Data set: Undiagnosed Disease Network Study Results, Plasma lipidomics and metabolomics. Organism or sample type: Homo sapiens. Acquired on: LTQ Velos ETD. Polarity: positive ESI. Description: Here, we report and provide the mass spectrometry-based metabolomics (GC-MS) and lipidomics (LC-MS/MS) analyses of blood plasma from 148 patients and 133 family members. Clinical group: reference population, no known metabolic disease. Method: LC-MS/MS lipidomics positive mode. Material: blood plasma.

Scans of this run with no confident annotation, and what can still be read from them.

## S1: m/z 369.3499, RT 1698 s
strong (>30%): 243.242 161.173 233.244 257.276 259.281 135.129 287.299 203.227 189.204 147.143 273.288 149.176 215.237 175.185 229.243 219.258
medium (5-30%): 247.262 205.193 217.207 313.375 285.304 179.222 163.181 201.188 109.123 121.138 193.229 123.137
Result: Composition C27H45+; not identified further. This scan alone may not settle the call. Some main peaks are unassigned, so the spectrum may be mixed.

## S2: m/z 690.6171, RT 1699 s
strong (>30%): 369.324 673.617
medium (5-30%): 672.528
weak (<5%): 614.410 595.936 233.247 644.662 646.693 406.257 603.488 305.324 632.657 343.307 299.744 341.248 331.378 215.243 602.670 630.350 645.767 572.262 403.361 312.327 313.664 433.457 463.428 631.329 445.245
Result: Ion formula probably C47H80NO2+. This scan alone may not settle the call. Some main peaks are unassigned, so the spectrum may be mixed.

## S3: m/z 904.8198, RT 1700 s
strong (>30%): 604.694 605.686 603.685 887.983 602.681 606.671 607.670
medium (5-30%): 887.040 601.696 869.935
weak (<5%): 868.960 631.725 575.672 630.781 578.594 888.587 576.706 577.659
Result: Ion formula probably C57H108NO6+. The selected precursor is its M+2 isotope peak.

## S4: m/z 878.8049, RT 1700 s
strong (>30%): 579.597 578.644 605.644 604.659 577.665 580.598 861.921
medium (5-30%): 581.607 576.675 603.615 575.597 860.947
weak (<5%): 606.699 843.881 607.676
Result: Composition C55H106NO6+; not identified further. The selected precursor is its M+2 isotope peak.

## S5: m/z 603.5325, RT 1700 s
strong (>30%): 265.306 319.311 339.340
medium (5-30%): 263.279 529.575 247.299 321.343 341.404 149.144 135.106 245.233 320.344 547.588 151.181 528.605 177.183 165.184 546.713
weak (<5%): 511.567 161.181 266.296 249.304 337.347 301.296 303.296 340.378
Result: Composition C39H71O4+; not identified further. This scan alone may not settle the call.

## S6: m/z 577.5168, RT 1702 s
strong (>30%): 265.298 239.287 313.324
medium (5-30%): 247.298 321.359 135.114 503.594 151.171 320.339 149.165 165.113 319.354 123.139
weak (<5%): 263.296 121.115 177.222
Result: Composition C37H69O4+; not identified further. This scan alone may not settle the call.

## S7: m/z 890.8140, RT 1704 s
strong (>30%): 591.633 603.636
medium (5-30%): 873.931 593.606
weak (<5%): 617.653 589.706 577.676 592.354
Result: Composition C56H108NO6+; not identified further. This scan alone may not settle the call.

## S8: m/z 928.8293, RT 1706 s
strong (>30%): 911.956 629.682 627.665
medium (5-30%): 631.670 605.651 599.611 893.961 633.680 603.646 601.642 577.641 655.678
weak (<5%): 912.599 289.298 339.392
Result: Composition C59H110NO6+; not identified further. This scan alone may not settle the call.
